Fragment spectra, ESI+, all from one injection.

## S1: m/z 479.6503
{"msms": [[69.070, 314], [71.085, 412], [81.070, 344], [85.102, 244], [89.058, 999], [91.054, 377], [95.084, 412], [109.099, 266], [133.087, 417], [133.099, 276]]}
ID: Fragments with one fitting formula: 81.070 C6H9+, 69.070 C5H9+. Retention time: 12.2 min.

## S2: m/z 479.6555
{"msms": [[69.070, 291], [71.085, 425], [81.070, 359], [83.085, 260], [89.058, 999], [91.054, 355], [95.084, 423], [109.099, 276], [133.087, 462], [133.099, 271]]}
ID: Likely siloxane background ion. A better scan would help confirm this. Retention time: 12.2 min.

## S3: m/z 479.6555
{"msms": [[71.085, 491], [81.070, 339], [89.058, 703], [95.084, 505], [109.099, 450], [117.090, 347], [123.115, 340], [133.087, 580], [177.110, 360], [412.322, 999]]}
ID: Likely siloxane background ion. A better scan would help confirm this. Retention time: 12.2 min.

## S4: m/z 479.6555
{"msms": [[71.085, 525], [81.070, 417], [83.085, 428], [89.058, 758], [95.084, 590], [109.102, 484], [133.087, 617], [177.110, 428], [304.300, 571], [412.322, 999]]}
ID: Likely siloxane background ion. A better scan would help confirm this. Retention time: 12.2 min.

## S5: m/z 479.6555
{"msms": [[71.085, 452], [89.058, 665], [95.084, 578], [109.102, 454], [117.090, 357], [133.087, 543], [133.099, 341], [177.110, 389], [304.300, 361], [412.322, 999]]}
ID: Likely siloxane background ion. A better scan would help confirm this. Retention time: 12.2 min.

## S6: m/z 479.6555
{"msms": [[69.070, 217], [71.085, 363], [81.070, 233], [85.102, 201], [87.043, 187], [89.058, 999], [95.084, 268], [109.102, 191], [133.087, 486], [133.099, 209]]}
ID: Likely siloxane background ion. A better scan would help confirm this. Retention time: 12.2 min.

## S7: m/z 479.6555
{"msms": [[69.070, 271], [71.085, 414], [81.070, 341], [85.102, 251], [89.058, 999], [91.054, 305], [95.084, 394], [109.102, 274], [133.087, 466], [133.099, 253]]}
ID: Likely siloxane background ion. A better scan would help confirm this. Retention time: 12.2 min.

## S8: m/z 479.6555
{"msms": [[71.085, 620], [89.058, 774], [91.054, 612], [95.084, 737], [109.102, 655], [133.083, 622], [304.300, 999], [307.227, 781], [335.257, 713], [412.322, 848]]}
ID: Likely siloxane background ion. A better scan would help confirm this. Retention time: 12.2 min.

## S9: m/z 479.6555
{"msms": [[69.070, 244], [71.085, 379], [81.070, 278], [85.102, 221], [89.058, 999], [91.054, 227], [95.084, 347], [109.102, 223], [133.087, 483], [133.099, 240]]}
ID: Likely siloxane background ion. A better scan would help confirm this. Retention time: 12.2 min.

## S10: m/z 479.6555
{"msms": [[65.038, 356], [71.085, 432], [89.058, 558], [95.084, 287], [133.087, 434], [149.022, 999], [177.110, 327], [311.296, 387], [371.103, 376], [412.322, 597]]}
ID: Not annotated. Retention time: 12.3 min.

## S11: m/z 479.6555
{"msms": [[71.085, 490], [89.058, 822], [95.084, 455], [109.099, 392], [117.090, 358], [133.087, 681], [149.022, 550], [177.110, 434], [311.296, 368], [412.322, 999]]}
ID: Likely siloxane background ion. A better scan would help confirm this. Retention time: 12.2 min.

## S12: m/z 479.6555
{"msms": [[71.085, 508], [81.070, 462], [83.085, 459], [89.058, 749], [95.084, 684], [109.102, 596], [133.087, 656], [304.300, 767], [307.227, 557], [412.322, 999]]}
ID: Likely siloxane background ion. A better scan would help confirm this. Retention time: 12.2 min.

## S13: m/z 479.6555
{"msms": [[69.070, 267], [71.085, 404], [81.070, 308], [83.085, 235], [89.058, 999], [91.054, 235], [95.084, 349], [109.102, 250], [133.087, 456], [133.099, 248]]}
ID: Likely siloxane background ion. A better scan would help confirm this. Retention time: 12.2 min.

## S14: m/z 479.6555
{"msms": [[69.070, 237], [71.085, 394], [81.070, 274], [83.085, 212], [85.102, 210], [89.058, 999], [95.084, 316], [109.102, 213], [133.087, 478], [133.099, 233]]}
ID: Likely siloxane background ion. A better scan would help confirm this. Retention time: 12.2 min.

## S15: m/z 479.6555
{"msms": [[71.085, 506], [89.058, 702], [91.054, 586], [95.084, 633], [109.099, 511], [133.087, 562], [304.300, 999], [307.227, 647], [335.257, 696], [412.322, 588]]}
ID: Likely siloxane background ion. A better scan would help confirm this. Retention time: 12.2 min.

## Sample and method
Study organism: Water
Study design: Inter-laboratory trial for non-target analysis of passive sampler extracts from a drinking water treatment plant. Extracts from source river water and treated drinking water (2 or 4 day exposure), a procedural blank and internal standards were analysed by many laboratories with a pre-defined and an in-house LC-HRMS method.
Method: in-house method, reversed-phase LC-HRMS
Material: river water passive sampler extract
